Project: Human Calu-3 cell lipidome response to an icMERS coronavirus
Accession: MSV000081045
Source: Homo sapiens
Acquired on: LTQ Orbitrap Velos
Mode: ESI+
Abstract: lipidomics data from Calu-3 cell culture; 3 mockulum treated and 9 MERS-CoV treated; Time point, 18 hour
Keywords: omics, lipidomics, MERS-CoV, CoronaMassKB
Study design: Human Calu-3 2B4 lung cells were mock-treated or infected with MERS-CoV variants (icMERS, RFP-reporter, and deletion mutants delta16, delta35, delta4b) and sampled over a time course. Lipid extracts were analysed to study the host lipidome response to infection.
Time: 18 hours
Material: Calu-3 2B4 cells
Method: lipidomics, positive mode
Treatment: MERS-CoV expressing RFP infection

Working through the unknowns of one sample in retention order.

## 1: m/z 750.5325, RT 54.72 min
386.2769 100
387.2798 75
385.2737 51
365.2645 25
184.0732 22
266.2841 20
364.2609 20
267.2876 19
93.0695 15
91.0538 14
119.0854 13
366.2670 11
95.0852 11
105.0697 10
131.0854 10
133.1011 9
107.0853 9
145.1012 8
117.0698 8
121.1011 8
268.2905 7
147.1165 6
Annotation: Fragments with one fitting formula: 147.1165 C11H15+, 145.1012 C11H13+, 133.1011 C10H13+, 131.0854 C10H11+, 121.1011 C9H13+, 119.0854 C9H11+, 117.0698 C9H9+, 107.0853 C8H11+, 105.0697 C8H9+, 95.0852 C7H11+, 93.0695 C7H9+, 91.0538 C7H7+.

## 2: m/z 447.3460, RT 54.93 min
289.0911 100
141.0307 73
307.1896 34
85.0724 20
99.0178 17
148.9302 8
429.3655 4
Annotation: C28H47O4+; most likely C28H46O4 as [M+H]+. No structure assigned. Much of the strong signal is not assigned to this ion.

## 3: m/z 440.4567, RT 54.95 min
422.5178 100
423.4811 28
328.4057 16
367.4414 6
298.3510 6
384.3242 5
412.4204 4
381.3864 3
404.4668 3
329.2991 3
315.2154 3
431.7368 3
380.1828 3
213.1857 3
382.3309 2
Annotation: Ion formula probably C27H58N3O+. This scan alone may not settle the call. Much of the strong signal is not assigned to this ion.

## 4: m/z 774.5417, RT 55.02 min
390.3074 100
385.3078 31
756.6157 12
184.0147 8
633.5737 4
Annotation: Ion formula probably C45H77NO7P+. This scan alone may not settle the call.

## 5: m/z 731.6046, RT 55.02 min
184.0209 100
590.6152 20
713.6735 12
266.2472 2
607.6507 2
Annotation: Ion formula probably C41H84N2O6P+. This scan alone may not settle the call. Much of the strong signal is not assigned to this ion.

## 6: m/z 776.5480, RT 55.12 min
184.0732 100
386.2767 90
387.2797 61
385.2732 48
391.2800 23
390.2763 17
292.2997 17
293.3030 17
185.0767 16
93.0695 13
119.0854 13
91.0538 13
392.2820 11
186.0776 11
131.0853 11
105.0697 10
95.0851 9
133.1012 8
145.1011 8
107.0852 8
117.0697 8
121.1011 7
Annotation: Ion formula probably C45H77NO7P+. What was isolated is the M+2 isotope of that ion.

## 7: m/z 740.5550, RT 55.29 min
146.9817 100 C2H5NaO4P+
681.4816 95 C37H71NaO7P+ (C3H9N lost)
535.5079 69
557.4901 34
184.0732 9
458.3795 6
457.3768 4 C25H55NaO3P+
237.2206 4
97.1008 3
Annotation: A weak lead: PC O-32:1, C40H80NO7P, [M+Na]+.

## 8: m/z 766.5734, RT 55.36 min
184.0376 100 C4H11NO5P+
625.5819 19
707.5938 14
526.4104 11
706.5817 6
480.4221 3
Annotation: A weak lead: PC 36:3, C44H82NO8P, [M+H-H2O]+. This scan alone may not settle the call.

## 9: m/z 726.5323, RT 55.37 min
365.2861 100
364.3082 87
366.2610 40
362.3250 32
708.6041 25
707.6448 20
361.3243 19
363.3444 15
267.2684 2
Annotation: Ion formula probably C41H75NO7P+. What was isolated is the M+2 isotope of that ion.

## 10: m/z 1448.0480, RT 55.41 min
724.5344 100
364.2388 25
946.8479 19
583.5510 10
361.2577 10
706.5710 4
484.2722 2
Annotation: Ion formula probably C82H149N2O14P2+. Another ion of the same compound would help confirm this. Much of the strong signal is not assigned to this ion.

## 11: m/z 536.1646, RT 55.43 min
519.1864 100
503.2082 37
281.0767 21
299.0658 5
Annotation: Likely siloxane background ion. This scan alone may not settle the call.

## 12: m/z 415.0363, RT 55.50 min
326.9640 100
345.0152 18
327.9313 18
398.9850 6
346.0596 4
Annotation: Likely inorganic or metal-containing ion.

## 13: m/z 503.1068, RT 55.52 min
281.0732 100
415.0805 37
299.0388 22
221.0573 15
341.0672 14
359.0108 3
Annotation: Likely siloxane background ion. This scan alone may not settle the call.

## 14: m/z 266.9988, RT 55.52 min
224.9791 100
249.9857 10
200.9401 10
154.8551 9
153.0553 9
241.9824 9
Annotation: Likely inorganic or metal-containing ion.

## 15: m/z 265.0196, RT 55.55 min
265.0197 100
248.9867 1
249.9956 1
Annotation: Likely inorganic or metal-containing ion. This scan alone may not settle the call.

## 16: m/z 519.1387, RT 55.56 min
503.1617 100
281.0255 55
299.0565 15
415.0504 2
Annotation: Likely siloxane background ion. This scan alone may not settle the call.

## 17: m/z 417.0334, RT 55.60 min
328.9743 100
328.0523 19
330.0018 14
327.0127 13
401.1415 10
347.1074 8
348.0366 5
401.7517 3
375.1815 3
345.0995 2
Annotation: Likely inorganic or metal-containing ion. This scan alone may not settle the call.

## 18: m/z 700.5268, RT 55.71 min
364.2644 100 C25H34NO+
337.2944 26
682.5328 13
390.2444 4
Annotation: Ion formula C39H75NO7P+; adduct and structure open. Class: Glycerophospholipids. This scan alone may not settle the call.

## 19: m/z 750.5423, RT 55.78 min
364.2997 100 C26H38N+
390.3495 69
387.3676 49
732.6466 22
361.3507 15
609.6268 7
266.3046 4
364.9276 4
510.4189 2
Annotation: A weak lead: PE 38:4, C43H78NO8P, [M+H-H2O]+.

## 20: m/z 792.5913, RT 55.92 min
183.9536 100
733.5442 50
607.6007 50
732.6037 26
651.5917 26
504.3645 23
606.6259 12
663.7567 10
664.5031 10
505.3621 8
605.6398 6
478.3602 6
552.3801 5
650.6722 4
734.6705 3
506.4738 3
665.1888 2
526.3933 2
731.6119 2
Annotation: Ion formula probably C46H83NO7P+. This scan alone may not settle the call.

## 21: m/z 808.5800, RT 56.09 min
146.9817 100 C2H5NaO4P+
625.5158 98
603.5341 54
184.0733 45
749.5081 28 C41H75NaO8P+ (C3H9N lost)
808.5817 11 C44H84NNaO8P+ precursor
467.2531 8 C23H41NaO6P+
265.2526 5 C18H33O+
504.3450 3
Annotation: A weak lead: PC 36:2, C44H84NO8P, [M+Na]+. This scan alone may not settle the call.

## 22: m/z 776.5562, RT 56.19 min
390.3263 100
387.3507 38 C26H45NO+•
758.6677 12
635.6570 6
510.3863 2
Annotation: A weak lead: PE 40:5, C45H80NO8P, [M+H-H2O]+. This scan alone may not settle the call.
